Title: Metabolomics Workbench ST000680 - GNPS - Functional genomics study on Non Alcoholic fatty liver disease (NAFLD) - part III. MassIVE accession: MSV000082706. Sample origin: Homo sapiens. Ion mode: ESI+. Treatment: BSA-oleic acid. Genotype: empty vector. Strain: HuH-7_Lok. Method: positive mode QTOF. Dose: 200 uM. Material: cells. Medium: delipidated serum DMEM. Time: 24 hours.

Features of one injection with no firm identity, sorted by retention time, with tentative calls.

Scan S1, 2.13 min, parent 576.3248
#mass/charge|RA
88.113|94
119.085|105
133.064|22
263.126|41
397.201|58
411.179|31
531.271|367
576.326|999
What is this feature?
By mass alone: 119.085 C9H11+. Candidate ion formulas, none certain: C26H52NNaO9P+ (82% of fragment height). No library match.

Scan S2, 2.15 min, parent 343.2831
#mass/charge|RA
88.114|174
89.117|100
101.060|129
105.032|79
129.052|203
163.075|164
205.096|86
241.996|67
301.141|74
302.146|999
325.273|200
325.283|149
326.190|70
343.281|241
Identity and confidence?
Losses from the precursor: H2O to 325.273. Best ion formula, uncertain: C20H39O4+.

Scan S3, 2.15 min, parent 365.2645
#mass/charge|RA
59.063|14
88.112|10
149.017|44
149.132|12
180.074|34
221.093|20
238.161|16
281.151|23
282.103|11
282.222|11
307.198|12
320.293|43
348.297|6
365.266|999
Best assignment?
By mass alone: 149.132 C11H17+, 88.112 C5H14N+. Formula: undetermined. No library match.

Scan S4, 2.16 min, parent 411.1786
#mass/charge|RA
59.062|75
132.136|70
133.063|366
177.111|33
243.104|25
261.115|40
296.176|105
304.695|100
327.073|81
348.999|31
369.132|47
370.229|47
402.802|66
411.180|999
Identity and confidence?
Losses from the precursor: C3H6 to 369.132. Candidate ion formulas, none certain: C20H28KN4O3+ (50% of fragment height). Top candidate: [M+K]+ of C20H28N4O3. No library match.

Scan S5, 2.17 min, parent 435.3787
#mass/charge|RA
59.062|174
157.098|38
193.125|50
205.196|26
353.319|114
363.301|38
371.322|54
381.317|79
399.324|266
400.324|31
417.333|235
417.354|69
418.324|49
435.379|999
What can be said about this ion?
The ion is C23H51N2O5+. This ion alone may not settle the call.

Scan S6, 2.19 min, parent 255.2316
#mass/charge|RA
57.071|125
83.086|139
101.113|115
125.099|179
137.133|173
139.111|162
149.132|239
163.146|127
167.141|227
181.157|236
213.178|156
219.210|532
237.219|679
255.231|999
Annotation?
Losses from the precursor: 2 H2O to 219.210. The ion is C16H31O2+. This scan alone may not settle the call.

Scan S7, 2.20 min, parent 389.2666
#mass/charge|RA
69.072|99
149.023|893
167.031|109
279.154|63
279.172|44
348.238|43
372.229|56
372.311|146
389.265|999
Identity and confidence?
Candidate ion formulas, none certain: C24H37O4+ (35% of fragment height). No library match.

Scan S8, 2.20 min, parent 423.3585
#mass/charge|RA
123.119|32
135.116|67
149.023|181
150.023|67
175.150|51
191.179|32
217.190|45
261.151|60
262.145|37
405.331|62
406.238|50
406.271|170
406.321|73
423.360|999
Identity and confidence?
Formula: undetermined. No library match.

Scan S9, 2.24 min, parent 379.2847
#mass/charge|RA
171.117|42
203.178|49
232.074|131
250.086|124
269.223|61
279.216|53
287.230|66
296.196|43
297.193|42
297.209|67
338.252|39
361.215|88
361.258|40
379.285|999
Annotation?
By mass alone: 171.117 C13H15+. Formula: undetermined. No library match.

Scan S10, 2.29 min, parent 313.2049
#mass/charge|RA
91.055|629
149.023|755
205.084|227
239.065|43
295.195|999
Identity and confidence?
Losses from the precursor: H2O to 295.195. By mass alone: 91.055 C7H7+. Often a marker: 91.055 (benzyl or tropylium); isomers are possible. Formula: undetermined. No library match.

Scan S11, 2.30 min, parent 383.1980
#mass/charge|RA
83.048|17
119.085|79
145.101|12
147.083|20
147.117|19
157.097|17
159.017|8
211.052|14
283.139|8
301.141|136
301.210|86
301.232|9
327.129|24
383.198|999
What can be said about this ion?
By mass alone: 147.117 C11H15+, 145.101 C11H13+, 119.085 C9H11+. Formula: undetermined. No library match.

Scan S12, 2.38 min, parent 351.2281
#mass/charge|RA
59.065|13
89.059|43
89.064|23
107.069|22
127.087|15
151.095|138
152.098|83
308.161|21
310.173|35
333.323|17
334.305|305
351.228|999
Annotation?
By mass alone: 127.087 C6H11N2O+, 107.069 C4H11O3+, 89.059 C4H9O2+. Formula: undetermined. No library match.

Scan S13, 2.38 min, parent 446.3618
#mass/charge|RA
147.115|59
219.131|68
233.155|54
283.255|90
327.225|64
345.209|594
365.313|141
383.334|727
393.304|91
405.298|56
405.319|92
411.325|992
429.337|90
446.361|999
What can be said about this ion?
Losses from the precursor: H2O + NH3 to 411.325. Best ion formula, uncertain: C28H48NO3+. This scan alone may not settle the call.

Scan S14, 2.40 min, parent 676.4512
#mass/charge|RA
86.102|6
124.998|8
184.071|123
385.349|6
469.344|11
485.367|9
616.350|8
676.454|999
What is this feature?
Best ion formula, uncertain: C35H67NO9P+. This scan alone may not settle the call.

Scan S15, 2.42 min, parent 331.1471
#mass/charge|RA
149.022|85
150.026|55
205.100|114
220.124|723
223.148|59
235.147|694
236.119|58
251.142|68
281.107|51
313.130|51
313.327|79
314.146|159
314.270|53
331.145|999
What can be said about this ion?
Candidate ion formulas, none certain: C18H23N2O2S+ (62% of fragment height). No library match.

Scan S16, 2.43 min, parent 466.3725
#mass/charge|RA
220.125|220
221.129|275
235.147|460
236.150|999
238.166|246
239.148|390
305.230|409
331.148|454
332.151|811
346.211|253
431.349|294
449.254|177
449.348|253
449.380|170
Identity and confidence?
Losses from the precursor: NH3 to 449.348. Formula: undetermined. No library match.

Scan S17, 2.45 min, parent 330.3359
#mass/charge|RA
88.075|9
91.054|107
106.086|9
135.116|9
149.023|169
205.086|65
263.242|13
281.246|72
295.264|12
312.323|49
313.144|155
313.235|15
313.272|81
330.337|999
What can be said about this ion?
Best ion formula, uncertain: C20H44NO2+.

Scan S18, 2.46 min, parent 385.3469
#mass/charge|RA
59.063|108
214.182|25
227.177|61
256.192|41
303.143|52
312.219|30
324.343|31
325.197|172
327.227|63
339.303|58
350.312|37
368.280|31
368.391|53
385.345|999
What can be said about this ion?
Best ion formula, uncertain: C27H45O+. This scan alone may not settle the call.

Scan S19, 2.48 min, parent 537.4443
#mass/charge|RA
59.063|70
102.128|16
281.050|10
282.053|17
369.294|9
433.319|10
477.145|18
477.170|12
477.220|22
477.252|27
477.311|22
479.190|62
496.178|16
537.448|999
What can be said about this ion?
Best ion formula, uncertain: C28H61N2O7+. This ion alone may not settle the call.

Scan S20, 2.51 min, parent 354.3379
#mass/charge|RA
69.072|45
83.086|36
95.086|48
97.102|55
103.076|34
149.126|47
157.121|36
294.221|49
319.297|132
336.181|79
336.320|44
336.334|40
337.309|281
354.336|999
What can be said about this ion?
The ion is C22H44NO2+. This scan alone may not settle the call.

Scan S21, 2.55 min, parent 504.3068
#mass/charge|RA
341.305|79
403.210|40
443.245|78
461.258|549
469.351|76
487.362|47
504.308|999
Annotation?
The ion is C23H48NNaO7P+. This scan alone may not settle the call.

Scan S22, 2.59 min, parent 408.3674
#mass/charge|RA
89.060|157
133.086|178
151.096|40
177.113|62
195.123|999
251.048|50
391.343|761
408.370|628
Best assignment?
Losses from the precursor: NH3 to 391.343. Fragments: 391.343 C22H47O5+, 195.123 C8H19O5+, 151.096 C6H15O4+. [M+NH4]+ of C22H46O5; a weak lead is 2-[2-[2-(2-tetradecoxyethoxy)ethoxy]ethoxy]ethanol, CCCCCCCCCCCCCCOCCOCCOCCOCCO or something close to it. Class: Organooxygen compounds.
Candidates for C22H46O5 [M+NH4]+, with the chance of each: 2-[2-[2-(2-tetradecoxyethoxy)ethoxy]ethoxy]ethanol, CCCCCCCCCCCCCCOCCOCCOCCOCCO, p=51%; something else, p=49%

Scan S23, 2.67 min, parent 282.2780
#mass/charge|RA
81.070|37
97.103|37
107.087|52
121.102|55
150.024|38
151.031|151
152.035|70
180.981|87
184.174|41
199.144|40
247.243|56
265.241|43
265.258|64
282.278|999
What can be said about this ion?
Losses from the precursor: H2O + NH3 to 247.243. Best ion formula, uncertain: C18H36NO+.

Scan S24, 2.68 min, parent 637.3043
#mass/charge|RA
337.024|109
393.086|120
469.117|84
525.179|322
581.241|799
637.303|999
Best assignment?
Losses from the precursor: C4H8 to 581.241. Best ion formula, uncertain: C33H51O8P2+. This ion alone may not settle the call.

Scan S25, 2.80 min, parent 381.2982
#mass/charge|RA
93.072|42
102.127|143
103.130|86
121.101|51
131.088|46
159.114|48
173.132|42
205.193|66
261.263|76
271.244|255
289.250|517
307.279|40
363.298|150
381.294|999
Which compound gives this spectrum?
By mass alone: 173.132 C13H17+, 121.101 C9H13+, 102.127 C6H16N+. Formula: undetermined. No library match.

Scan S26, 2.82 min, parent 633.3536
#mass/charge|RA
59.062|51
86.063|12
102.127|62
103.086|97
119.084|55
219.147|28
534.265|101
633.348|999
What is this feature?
By mass alone: 103.086 C4H11N2O+, 102.127 C6H16N+. Formula: undetermined. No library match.

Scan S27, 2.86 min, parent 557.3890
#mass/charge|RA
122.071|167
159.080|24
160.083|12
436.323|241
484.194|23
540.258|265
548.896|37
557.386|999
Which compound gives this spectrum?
C32H53N4O2S+; most likely C32H53N4O2S as [M]+. No structure assigned. Class: Diazines.
Candidates for C32H53N4O2S [M]+, with the chance of each: CCCCCCCCC=CCCCCCCCCCC(=O)OCCc1sc[n+](Cc2cnc(C)nc2N)c1C (in silico), p=11%; CCCCCCCCC=CCCCCCCCCCC(=O)Nc1nc(C)ncc1C[n+]1csc(CCO)c1C (in silico), p=8%; something else, p=81%

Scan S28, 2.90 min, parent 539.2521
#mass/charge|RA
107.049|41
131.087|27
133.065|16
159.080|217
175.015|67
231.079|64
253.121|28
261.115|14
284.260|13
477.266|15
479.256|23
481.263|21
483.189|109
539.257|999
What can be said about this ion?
Losses from the precursor: C4H8 to 483.189. By mass alone: 107.049 C7H7O+. Formula: undetermined. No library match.

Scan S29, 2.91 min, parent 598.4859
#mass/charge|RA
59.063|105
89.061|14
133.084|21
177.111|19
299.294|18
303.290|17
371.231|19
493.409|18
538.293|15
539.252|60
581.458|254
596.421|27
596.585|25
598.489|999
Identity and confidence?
Losses from the precursor: NH3 to 581.458. C31H68NO9+; most likely C31H64O9 as [M+NH4]+. No structure assigned. This scan alone may not settle the call.
Candidates for C31H64O9 [M+NH4]+, with the chance of each: CCCCCCCCCCCCCCCOCCOCCOCCOCCOCCOCCOCCOCCO, p=37%; CC(C)CCCC(C)CCCC(C)CCOCCOCCOCCOCCOCCOCCOCCOCCO, p=3%; something else, p=60%
